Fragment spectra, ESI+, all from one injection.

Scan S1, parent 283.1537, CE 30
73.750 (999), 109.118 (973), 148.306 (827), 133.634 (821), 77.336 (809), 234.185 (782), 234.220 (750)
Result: Tentative composition C15H23O5+. This scan alone may not settle the call. Much of the strong signal is not assigned to this ion. The spectrum may be mixed. RT 7.3 min.

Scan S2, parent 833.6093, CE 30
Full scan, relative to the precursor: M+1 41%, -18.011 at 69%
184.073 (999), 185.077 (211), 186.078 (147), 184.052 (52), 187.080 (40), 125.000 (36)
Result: A weak lead: PS 39:1, C45H86NO10P, [M+H]+. The selected precursor is its M+1 isotope peak. Confidence 0.67. RT 7.3 min.

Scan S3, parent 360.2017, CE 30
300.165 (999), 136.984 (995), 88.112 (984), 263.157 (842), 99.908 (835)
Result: Tentative composition C17H30NO7+. This ion alone may not settle the call. Much of the strong signal is not assigned to this ion. The spectrum may be mixed. RT 7.3 min.

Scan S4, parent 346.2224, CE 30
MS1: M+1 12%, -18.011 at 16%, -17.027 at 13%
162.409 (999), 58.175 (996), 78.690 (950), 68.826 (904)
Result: Tentative composition C17H32NO6+. This scan alone may not settle the call. Much of the strong signal is not assigned to this ion. RT 7.3 min.

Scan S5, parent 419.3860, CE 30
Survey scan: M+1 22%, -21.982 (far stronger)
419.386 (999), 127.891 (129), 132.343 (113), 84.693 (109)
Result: Composition C26H52NaO2+; not identified further. This ion alone may not settle the call. RT 7.3 min.

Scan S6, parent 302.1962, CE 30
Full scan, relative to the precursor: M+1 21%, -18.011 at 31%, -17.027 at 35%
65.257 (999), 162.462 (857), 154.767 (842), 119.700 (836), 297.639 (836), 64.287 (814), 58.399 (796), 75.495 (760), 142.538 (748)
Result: Tentative composition C15H28NO5+. This scan alone may not settle the call. Much of the strong signal is not assigned to this ion. RT 7.3 min.

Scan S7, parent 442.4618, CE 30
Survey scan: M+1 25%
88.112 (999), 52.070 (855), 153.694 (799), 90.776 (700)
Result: Tentative composition C28H60NO2+. This scan alone may not settle the call. Much of the strong signal is not assigned to this ion. RT 7.3 min.

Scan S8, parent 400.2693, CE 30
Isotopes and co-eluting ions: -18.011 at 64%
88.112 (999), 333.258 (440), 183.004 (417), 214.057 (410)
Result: Tentative composition C21H38NO6+. Much of the strong signal is not assigned to this ion. RT 7.3 min.

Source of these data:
Sample origin: Caenorhabditis elegans
Instrument: Thermo Orbitrap ID-X Tribrid
Study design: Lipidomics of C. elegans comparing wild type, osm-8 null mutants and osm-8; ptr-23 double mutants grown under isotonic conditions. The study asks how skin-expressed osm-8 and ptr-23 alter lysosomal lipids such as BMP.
Material: whole worms (day 1 adults)
Time: day 1 adult
Genotype: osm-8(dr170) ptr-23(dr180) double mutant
Method: positive mode lipidomics, C18
Medium: NGM plates with OP50, 51 mM NaCl
Dataset: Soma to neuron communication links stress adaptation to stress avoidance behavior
